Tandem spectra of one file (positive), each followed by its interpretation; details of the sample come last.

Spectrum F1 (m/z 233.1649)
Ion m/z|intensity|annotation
233.1647|39|precursor
146.1176|2|
134.0963|100|C9H12N+ loss of C5H9NO
120.0807|2|
117.0699|2|
105.0698|25|C8H9+
100.0756|30|C5H10NO+
86.0965|3|
74.0602|1|
Annotation: Tentative composition C14H21N2O+. (p = 0.67). Retention time: 131 s.
Candidates for C14H20N2O [M+H]+, with the chance of each: N-cyclopropyl-3-(2-phenylethylamino)propanamide, O=C(CCNCCc1ccccc1)NC1CC1: 49% | something else: 51%

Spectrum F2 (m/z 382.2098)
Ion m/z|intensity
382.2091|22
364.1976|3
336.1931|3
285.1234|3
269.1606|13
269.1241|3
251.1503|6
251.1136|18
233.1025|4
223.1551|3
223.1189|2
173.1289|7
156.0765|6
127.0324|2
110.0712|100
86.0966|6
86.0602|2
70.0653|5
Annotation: Fragments with one fitting formula: 173.1289 C8H17N2O2+, 156.0765 C6H10N3O2+, 110.0712 C5H8N3+, 86.0966 C5H12N+, 70.0653 C4H8N+. Ranked ion formulas (unconfirmed): C17H28N5O5+ (91% of fragment height). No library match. Retention time: 132 s.

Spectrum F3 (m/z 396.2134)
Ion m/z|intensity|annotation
283.1297|3|
215.1392|21|C10H19N2O3+
187.1440|100|C9H19N2O2+
182.0812|10|C9H12NO3+
165.0542|4|C9H9O3+
143.1176|7|C7H15N2O+
142.1225|5|C8H16NO+
136.0762|7|C8H10NO+
120.0801|1|
101.0710|17|C4H9N2O+
92.1233|2|
87.0994|2|
86.0964|34|C5H12N+
84.0447|2|
74.0603|8|C3H8NO+
70.0655|4|C4H8N+
58.0656|1|
56.0500|1|
Annotation: C19H30N3O6+; most likely C19H29N3O6 as [M+H]+. No structure assigned. (p = 0.99). Retention time: 132 s.
Candidates for C19H29N3O6 [M+H]+, with the chance of each: Thr-Leu-Tyr, CC(C)CC(NC(=O)C(N)C(C)O)C(=O)NC(Cc1ccc(O)cc1)C(=O)O: 27% | Thr-Ile-Tyr, CCC(C)C(NC(=O)C(N)C(C)O)C(=O)NC(Cc1ccc(O)cc1)C(=O)O: 11% | something else: 62%

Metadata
Source given for the study: environmental samples
MS platform: Q Exactive
Sample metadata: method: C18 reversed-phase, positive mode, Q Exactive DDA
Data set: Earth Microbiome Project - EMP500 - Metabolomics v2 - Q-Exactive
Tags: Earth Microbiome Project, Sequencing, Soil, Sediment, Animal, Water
